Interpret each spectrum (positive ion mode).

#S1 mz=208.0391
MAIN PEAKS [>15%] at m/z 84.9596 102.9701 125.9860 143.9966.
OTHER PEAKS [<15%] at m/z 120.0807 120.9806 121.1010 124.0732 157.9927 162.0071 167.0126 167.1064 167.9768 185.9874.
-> Likely calcium adduct ion: CaC7H10N3O2+. Elutes at 3.8 min.

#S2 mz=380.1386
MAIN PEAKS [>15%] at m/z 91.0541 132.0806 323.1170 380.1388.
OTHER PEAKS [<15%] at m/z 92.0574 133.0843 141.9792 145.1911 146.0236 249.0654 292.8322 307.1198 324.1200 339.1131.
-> [M+H]+ of C24H17N3O2, probably Benzomalvin B, CN1C(=O)c2ccccc2-n2c(nc3ccccc3c2=O)C1=Cc1ccccc1. Class: Pyrimidodiazepines. Elutes at 3.8 min.
Peaks: 91.0541 = C7H7+ benzyl/tropylium; 132.0806 = C9H10N+; 323.1170 = C22H15N2O+ (C2H3NO lost); 380.1388 = C24H18N3O2+ (precursor)
Ranked candidates for C24H17N3O2 [M+H]+: Benzomalvin B, CN1C(=O)c2ccccc2-n2c(nc3ccccc3c2=O)C1=Cc1ccccc1, p=0.73; something else, p=0.27

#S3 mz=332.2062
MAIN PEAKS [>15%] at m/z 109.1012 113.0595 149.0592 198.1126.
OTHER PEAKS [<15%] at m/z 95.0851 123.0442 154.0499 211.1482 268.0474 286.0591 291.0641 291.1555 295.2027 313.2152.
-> Ion formula probably C16H30NO6+. A better scan would help confirm this. Elutes at 3.8 min.
Peaks: 95.0851 = C7H11+; 109.1012 = C8H13+; 113.0595 = C6H9O2+; 123.0442 = C7H7O2+; 149.0592 = C9H9O2+; 154.0499 = C7H8NO3+; 198.1126 = C10H16NO3+

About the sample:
Mass spectrometer: Q Exactive
Extract: ethyl acetate
Material: altertoxin II
Method: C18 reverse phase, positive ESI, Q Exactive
Run type: standard
Data set: Chemical and Genetic Fungal Diversity
Tags: LCMS, ALTERNARIA
